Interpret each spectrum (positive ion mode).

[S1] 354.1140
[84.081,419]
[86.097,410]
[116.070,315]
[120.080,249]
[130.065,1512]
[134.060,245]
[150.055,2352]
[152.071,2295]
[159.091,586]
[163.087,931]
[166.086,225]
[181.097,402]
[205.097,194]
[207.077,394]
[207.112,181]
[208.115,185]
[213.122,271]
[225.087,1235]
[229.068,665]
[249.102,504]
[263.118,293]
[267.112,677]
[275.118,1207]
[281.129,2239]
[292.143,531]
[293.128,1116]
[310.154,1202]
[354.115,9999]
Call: Small ions: 152.071 C8H10NO2+, 130.065 C9H8N+, 84.081 C5H10N+. Possible markers: 130.065 (indole methylene), 84.081 (lysine or pipecolate immonium). Retention 131 s.

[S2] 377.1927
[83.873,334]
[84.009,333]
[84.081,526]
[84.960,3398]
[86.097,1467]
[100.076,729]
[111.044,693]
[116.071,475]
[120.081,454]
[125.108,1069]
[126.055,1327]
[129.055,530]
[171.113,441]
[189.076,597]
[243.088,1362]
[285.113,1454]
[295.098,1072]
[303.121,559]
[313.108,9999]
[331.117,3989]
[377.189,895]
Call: Small ions: 126.055 C6H8NO2+, 125.108 C7H13N2+, 86.097 C5H12N+. Retention 129 s.

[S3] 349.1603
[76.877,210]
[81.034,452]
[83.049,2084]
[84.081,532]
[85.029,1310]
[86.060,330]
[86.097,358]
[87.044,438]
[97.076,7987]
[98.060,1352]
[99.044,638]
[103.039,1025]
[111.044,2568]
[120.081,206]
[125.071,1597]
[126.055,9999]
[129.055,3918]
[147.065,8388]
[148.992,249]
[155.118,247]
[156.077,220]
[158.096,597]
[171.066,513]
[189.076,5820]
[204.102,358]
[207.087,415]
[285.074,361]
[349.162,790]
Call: Small ions: 147.065 C6H11O4+, 126.055 C6H8NO2+, 97.076 C5H9N2+. Ranked ion formulas (unconfirmed): C14H25N2O8+ 0.54. The first would be C14H24N2O8 as [M+H]+. Retention 129 s.

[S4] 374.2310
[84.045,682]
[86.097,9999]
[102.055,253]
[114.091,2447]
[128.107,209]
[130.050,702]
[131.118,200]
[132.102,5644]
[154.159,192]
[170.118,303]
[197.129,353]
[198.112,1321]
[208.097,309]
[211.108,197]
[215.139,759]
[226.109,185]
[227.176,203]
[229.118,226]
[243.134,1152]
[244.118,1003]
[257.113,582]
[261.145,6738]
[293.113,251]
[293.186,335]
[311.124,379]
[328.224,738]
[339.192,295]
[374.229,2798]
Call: Ion C17H32N3O6+, likely [M+H]+ of C17H31N3O6; structure open. Class: Carboxylic acids and derivatives. Retention 132 s.
Structure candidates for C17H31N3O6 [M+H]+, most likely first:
0.09 CC(C)CC(N)C(=O)NC(CCC(=O)NC(CC(C)C)C(=O)O)C(=O)O (in silico)
0.03 CCC(C)C(N)C(=O)NC(CCC(=O)NC(CC(C)C)C(=O)O)C(=O)O (in silico)
0.88 something else

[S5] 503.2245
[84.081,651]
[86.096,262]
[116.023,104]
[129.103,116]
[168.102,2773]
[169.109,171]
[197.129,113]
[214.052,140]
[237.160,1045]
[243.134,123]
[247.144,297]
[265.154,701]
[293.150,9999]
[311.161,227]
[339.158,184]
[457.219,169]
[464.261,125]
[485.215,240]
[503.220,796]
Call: Small ions: 84.081 C5H10N+. Ranked ion formulas (unconfirmed): C22H35N2O11+ 0.89. The first would be C22H34N2O11 as [M+H]+. Retention 132 s.

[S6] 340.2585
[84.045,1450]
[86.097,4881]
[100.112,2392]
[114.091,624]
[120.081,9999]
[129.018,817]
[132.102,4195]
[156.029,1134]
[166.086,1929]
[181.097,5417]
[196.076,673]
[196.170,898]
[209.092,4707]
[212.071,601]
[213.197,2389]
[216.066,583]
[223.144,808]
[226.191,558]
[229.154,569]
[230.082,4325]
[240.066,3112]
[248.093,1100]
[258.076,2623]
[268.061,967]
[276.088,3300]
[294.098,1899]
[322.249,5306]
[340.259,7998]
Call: Precursor loses H2O to 322.249. Small ions: 132.102 C6H14NO2+, 120.081 C8H10N+, 86.097 C5H12N+. Possible markers: 120.081 (phenylalanine immonium). Ranked ion formulas (unconfirmed): C18H34N3O3+ 0.65. The first would be C18H33N3O3 as [M+H]+. Retention 130 s.

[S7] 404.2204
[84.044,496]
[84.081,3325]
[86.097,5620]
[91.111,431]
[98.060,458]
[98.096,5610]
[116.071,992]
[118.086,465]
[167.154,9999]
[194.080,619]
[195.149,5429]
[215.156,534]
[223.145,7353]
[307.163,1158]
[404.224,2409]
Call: Small ions: 167.154 C10H19N2+, 98.096 C6H12N+, 86.097 C5H12N+. Possible markers: 86.097 (leucine or isoleucine immonium). Retention 130 s.

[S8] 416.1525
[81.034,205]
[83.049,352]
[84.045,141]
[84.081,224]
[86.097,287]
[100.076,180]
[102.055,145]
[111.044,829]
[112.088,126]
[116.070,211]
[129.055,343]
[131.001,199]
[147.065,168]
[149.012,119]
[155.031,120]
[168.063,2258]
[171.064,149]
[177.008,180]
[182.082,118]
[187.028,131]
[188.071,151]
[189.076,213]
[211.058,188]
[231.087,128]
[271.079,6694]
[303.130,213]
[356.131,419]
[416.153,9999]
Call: Small ions: 129.055 C6H9O3+, 111.044 C6H7O2+, 83.049 C5H7O+. Retention 129 s.

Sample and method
Source: Bacillus subtilis
Mass spectrometer: Q Exactive
Study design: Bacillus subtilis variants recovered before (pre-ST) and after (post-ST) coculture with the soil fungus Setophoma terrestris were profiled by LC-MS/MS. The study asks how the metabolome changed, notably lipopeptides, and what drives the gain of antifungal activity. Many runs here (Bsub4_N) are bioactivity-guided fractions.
Project: Bacillus-Fungus interaction IV
Accession: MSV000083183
